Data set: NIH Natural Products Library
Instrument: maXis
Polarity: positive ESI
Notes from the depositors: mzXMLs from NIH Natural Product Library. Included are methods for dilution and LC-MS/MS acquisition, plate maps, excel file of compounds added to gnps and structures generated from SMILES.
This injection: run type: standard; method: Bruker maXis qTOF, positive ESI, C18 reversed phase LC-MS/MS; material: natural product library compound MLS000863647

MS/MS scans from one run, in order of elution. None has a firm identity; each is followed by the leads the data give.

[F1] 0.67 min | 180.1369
+++ (>33%): m/z 103.0547 [C8H7+] / 121.0660 [C8H9O+]
++ (8-33%): m/z 101.0011 / 102.0501 / 103.0113 / 104.0571 / 113.9620 / 116.9302 / 118.9425 / 122.0692 / 132.9625
+ (<8%): m/z 95.9397 / 140.9509
What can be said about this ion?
Ion formula C11H18NO+; adduct and structure open. A better scan would help confirm this. Estimated probability 0.92.

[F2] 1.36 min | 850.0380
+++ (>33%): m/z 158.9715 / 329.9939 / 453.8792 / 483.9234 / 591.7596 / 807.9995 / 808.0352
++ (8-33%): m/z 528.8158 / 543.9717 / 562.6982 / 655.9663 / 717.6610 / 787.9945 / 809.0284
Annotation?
Losses from the precursor: C2H2O to 808.0352, C3H6 to 807.9995. No confident formula. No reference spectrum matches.

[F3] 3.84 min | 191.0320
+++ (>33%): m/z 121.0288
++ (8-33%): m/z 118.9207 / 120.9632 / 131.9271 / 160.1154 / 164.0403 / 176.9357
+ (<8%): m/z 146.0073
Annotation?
Ion formula probably C10H7O4+. A better scan would help confirm this. Much of the strong signal is not assigned to this ion.

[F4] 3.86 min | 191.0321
+++ (>33%): m/z 117.0313 / 121.0280 [C7H5O2+] / 121.9612 / 132.0780 / 163.0399 [C9H7O3+]
++ (8-33%): m/z 125.1246
+ (<8%): m/z 138.0582 / 144.0609
What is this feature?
Ion formula probably C10H7O4+. Estimated probability 0.51.
Structure candidates for C10H6O4 [M+H]+, most likely first: 2,8-dihydroxy-1,4-naphthoquinone, O=C1C=C(O)c2cccc(O)c2C1=O, p=20%; not listed, p=80%

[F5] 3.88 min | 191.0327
+++ (>33%): m/z 121.0299 [C7H5O2+]
++ (8-33%): m/z 103.0175 / 112.9930 / 145.0253 / 146.0410 / 148.0829 / 163.0441
Annotation?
Likely formula C10H6O4 ([M+H]+, ion C10H7O4+). Estimated probability 0.74.
Structure candidates for C10H6O4 [M+H]+, most likely first: 5,8-Dihydroxy-1,4-naphthoquinone, O=C1C=CC(=O)c2c(O)ccc(O)c21, p=35%; not listed, p=65%

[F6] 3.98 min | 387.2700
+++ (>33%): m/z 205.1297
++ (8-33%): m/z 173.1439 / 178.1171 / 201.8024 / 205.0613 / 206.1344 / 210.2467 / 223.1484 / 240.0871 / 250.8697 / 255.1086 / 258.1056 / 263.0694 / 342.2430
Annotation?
Ion formula C20H36N4NaO2+; adduct and structure open. A better scan would help confirm this.

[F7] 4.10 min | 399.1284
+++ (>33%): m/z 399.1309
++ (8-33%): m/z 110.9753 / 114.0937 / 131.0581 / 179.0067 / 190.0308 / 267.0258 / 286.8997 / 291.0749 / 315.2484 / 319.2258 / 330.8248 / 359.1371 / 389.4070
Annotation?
Ion formula probably C22H20N2NaO4+. This ion alone may not settle the call.

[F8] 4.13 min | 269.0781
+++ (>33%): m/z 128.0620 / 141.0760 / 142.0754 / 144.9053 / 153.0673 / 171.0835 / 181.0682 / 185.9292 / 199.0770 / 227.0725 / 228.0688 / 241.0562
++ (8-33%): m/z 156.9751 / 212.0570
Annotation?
Ion formula C14H14NaO4+; adduct and structure open. This ion alone may not settle the call. Much of the strong signal is not assigned to this ion.

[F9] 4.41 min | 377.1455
+++ (>33%): m/z 213.0913 [C14H13O2+] / 227.0734 / 269.0837 [C16H13O4+]
++ (8-33%): m/z 98.9713 / 107.9683 / 143.0523 / 143.0856 [C11H11+] / 198.0820 / 219.0732 / 228.0686 / 241.0815 / 257.0483 / 273.0108 / 360.1412
What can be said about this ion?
Likely Cc1coc2cc3oc(=O)c(CCC(=O)NCc4ccccn4)c(C)c3cc12 or a close isomer (C22H20N2O4, [M+H]+). Class: Coumarins and derivatives. Estimated probability 0.74.
Structure candidates for C22H20N2O4 [M+H]+, most likely first: Cc1coc2cc3oc(=O)c(CCC(=O)NCc4ccccn4)c(C)c3cc12, p=43%; Cc1coc2cc3oc(=O)c(CCC(=O)NCc4ccncc4)c(C)c3cc12, p=6%; Cc1coc2cc3oc(=O)c(CCC(=O)NCc4cccnc4)c(C)c3cc12, p=5%; not listed, p=46%

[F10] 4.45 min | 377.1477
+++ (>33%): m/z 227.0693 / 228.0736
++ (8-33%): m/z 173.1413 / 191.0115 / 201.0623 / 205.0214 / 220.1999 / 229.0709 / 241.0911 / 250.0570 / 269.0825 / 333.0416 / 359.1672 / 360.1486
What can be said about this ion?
Likely Cc1coc2cc3oc(=O)c(CCC(=O)NCc4ccccn4)c(C)c3cc12 or a close isomer (C22H20N2O4, [M+H]+). Much of the strong signal is not assigned to this ion.

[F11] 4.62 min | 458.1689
+++ (>33%): m/z 146.0279 / 146.0555 [C4H8N3O3+] / 147.0277 / 147.0699 / 181.0659 [C13H9O+] / 205.0843 / 219.2089 / 243.9577 / 295.0890 [C20H11N2O+] / 317.1067 [C23H13N2+] / 347.0726 / 399.2047 / 432.2349
++ (8-33%): m/z 265.1073 [C14H17O5+]
What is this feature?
Ion formula probably C26H24N3O5+. A better scan would help confirm this. Estimated probability 0.78.

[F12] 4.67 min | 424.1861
+++ (>33%): m/z 146.0267 / 245.0984 [C18H13O+] / 265.1000
++ (8-33%): m/z 105.0619 / 175.0876 [C10H11N2O+] / 199.1453 [C10H19N2O2+] / 207.0616 / 218.1053 / 219.1059 / 263.0375 / 323.2322 / 338.2125 / 350.9285 / 377.1534 [C22H21N2O4+]
What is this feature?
Ion formula probably C23H26N3O5+. This ion alone may not settle the call. Estimated probability 0.60.

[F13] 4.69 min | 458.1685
+++ (>33%): m/z 146.0213 / 265.0987 [C16H13N2O2+]
++ (8-33%): m/z 120.0807 [C8H10N+] / 135.0039 [C2H3N2O5+] / 171.9312 / 175.0245 / 178.0976 [C9H12N3O+] / 230.1785 / 239.0064 / 266.1490 / 292.1156 / 293.0989 [C22H13O+] / 310.9105 / 411.3656
Best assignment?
Tentatively O=C(O)C(Cc1ccccc1)NC(=O)C(Cc1ccccc1)n1c(=O)[nH]c2ccccc2c1=O (C26H23N3O5, [M+H]+). Estimated probability 0.66.
Structure candidates for C26H23N3O5 [M+H]+, most likely first: O=C(O)C(Cc1ccccc1)NC(=O)C(Cc1ccccc1)n1c(=O)[nH]c2ccccc2c1=O, p=66%; not listed, p=34%

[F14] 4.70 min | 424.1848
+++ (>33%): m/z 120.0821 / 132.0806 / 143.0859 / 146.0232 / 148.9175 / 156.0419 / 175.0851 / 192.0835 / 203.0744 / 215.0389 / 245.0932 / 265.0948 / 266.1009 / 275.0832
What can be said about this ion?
Candidate ion formulas, none certain: C23H26N3O5+ (86% of fragment height). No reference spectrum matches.

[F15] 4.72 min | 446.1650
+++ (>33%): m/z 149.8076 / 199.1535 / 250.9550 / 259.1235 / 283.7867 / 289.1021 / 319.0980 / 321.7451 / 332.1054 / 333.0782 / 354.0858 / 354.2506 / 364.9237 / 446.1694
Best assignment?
Ion formula probably C23H25N3NaO5+. This ion alone may not settle the call.

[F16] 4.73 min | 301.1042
+++ (>33%): m/z 153.0184 [C7H5O4+] / 166.9981 / 182.0216 / 197.0439 [C9H9O5+]
++ (8-33%): m/z 98.8565 / 101.0493 / 108.0283 / 139.0042 / 154.0256 / 181.9452 / 196.9295 / 258.0480 / 271.0633 [C15H11O5+] / 283.1230
What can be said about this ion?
Likely formula C17H16O5 ([M+H]+, ion C17H17O5+). Class: Linear 1,3-diarylpropanoids. Estimated probability 0.83.
Structure candidates for C17H16O5 [M+H]+, most likely first: COc1cc(O)c(C(=O)C=Cc2ccccc2)c(O)c1OC, p=21%; COc1cc(O)c(OC)c(O)c1C(=O)C=Cc1ccccc1, p=13%; COc1cc(O)c(C(=O)C=Cc2ccccc2)c(OC)c1O, p=7%; COc1cc(OC)c(C(=O)C=Cc2ccccc2)c(O)c1O, p=6%; not listed, p=53%

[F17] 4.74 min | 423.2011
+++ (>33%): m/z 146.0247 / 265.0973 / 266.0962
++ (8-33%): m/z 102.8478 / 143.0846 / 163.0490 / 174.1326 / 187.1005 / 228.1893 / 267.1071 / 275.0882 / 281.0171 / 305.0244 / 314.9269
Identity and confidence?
Candidate ion formulas, none certain: C23H27N4O4+ (67% of fragment height). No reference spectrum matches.

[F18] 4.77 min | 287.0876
+++ (>33%): m/z 227.0723 [C14H11O3+]
++ (8-33%): m/z 121.0924 / 128.0641 / 139.0504 / 143.0892 / 147.1157 / 153.0690 [C12H9+] / 154.0787 / 198.1156 / 199.0756 [C13H11O2+] / 228.0721 / 241.0847 [C15H13O3+] / 241.1152 / 242.0974
Identity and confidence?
Likely formula C16H14O5 ([M+H]+, ion C16H15O5+). A better scan would help confirm this. Estimated probability 0.76.
Structure candidates for C16H14O5 [M+H]+, most likely first: Cc1coc2cc3oc(=O)c(CCC(=O)O)c(C)c3cc12, p=35%; (4,8-dimethyl-2-oxofuro[2,3-h]chromen-9-yl)methyl acetate, CC(=O)OCc1c(C)oc2ccc3c(C)cc(=O)oc3c12, p=3%; not listed, p=62%

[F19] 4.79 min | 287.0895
+++ (>33%): m/z 199.0761 [C13H11O2+] / 227.0688 [C14H11O3+] / 241.0876 [C15H13O3+]
++ (8-33%): m/z 116.0644 / 128.0607 / 129.0706 [C10H9+] / 141.0714 [C11H9+] / 143.0853 [C11H11+] / 154.1652 / 171.0804 [C12H11O+] / 185.0982 [C13H13O+] / 228.0719 / 240.2331 / 261.0204
What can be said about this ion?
Likely formula C16H14O5 ([M+H]+, ion C16H15O5+). Class: Coumarins and derivatives. Estimated probability 0.82.
Structure candidates for C16H14O5 [M+H]+, most likely first: Cc1coc2cc3oc(=O)c(CCC(=O)O)c(C)c3cc12, p=48%; (4,8-dimethyl-2-oxofuro[2,3-h]chromen-9-yl)methyl acetate, CC(=O)OCc1c(C)oc2ccc3c(C)cc(=O)oc3c12, p=4%; not listed, p=48%

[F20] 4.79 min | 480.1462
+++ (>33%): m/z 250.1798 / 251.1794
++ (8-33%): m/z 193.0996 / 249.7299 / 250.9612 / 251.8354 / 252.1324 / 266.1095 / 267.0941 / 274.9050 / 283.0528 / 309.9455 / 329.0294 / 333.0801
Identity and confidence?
Ion formula probably C26H23N3NaO5+. This ion alone may not settle the call.

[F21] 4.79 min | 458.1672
+++ (>33%): m/z 146.0232 / 265.0987 [C16H13N2O2+] / 266.0999
++ (8-33%): m/z 120.0543 [C6H6N3+] / 154.0664 [C11H8N+] / 163.0515 [C8H7N2O2+] / 167.0827 [C8H11N2O2+] / 177.0205 [C9H5O4+] / 188.0687 / 194.1548 / 247.0949 [C14H15O4+] / 264.8286 / 300.1637 / 326.9712
Best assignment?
Ion formula probably C26H24N3O5+. Estimated probability 0.58.
Structure candidates for C26H23N3O5 [M+H]+, most likely first: O=C(O)C(Cc1ccccc1)NC(=O)C(Cc1ccccc1)n1c(=O)[nH]c2ccccc2c1=O, p=50%; not listed, p=50%

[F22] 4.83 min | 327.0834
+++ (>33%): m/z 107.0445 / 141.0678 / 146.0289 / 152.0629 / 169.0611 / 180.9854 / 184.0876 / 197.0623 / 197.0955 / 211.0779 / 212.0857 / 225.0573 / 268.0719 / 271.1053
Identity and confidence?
No confident formula. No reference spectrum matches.

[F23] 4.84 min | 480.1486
+++ (>33%): m/z 250.1812 / 315.0612 [C18H12NaO4+] / 333.0856 / 352.0064
++ (8-33%): m/z 146.0217 / 211.9877 / 246.1572 / 247.0260 / 321.1169 / 324.9984 / 336.1180 / 353.2510 / 472.0057 / 480.1550 [C26H23N3NaO5+ (precursor)]
Best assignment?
Ion formula probably C26H23N3NaO5+. This ion alone may not settle the call. Estimated probability 0.80.

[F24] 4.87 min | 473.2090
+++ (>33%): m/z 141.9949 / 186.0244 / 240.9823 / 241.0966 [C14H13N2O2+] / 246.1041 / 250.1736 / 270.0754 [C15H12NO4+] / 272.2188 / 293.9753 / 294.8700 / 326.1080 / 384.3532 / 400.1548 [C25H22NO4+] / 473.2124 [C28H29N2O5+ (precursor)]
What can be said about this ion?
Likely formula C28H28N2O5 ([M+H]+, ion C28H29N2O5+). A better scan would help confirm this. Estimated probability 0.84.

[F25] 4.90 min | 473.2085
+++ (>33%): m/z 165.0590 / 473.2105 [C28H29N2O5+ (precursor)]
++ (8-33%): m/z 132.0772 / 181.1407 / 239.1043 [C11H15N2O4+] / 254.9179 / 267.1039 [C17H15O3+] / 315.0694 [C20H11O4+] / 325.0521 / 326.0972 / 355.0151 / 368.0173 / 373.1437 [C24H21O4+] / 400.1577 [C25H22NO4+]
Annotation?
Likely formula C28H28N2O5 ([M+H]+, ion C28H29N2O5+). A better scan would help confirm this. Estimated probability 0.75.
Structure candidates for C28H28N2O5 [M+H]+, most likely first: Cc1coc2c(C)c3oc(=O)c(CCC(=O)N4CC5CC(C4)c4cccc(=O)n4C5)c(C)c3cc12, p=11%; Cc1oc2cc3oc(=O)c(CCC(=O)N4CC5CC(C4)c4cccc(=O)n4C5)c(C)c3cc2c1C, p=7%; not listed, p=82%

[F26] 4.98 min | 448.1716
+++ (>33%): m/z 125.0713 / 143.0858 [C11H11+] / 144.9918 / 213.0938 [C14H13O2+] / 240.0736 / 241.0865 [C15H13O3+] / 253.0851 [C16H13O3+] / 268.0739 / 269.0804 [C16H13O4+] / 293.0860 / 298.1328 [C14H20NO6+] / 309.0767 [C18H13O5+] / 326.1127
++ (8-33%): m/z 124.1160
What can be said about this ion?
Ion formula probably C26H26NO6+. This ion alone may not settle the call. Estimated probability 0.52.

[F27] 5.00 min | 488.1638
+++ (>33%): m/z 488.1681 [C26H27NNaO7+ (precursor)]
++ (8-33%): m/z 124.0494 / 179.0547 [C6H11O6+] / 196.0593 / 214.0764 / 247.0073 / 253.0845 / 255.0928 / 268.0604 / 382.0586 / 383.0471 / 393.2262 / 399.0612 / 483.1753
What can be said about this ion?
Likely formula C26H27NO7 ([M+Na]+, ion C26H27NNaO7+). This ion alone may not settle the call. Estimated probability 0.79.

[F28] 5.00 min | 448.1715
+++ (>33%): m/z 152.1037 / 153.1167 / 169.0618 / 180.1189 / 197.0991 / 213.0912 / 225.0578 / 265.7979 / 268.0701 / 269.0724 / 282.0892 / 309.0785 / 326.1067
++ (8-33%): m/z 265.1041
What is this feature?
Ion formula probably C26H26NO6+. This ion alone may not settle the call. Much of the strong signal is not assigned to this ion.

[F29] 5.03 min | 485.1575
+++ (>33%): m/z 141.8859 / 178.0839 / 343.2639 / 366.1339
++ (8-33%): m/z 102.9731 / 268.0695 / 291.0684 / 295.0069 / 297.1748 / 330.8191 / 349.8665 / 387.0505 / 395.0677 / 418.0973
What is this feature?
Ion formula probably C27H26NaO7+. This ion alone may not settle the call. Much of the strong signal is not assigned to this ion.
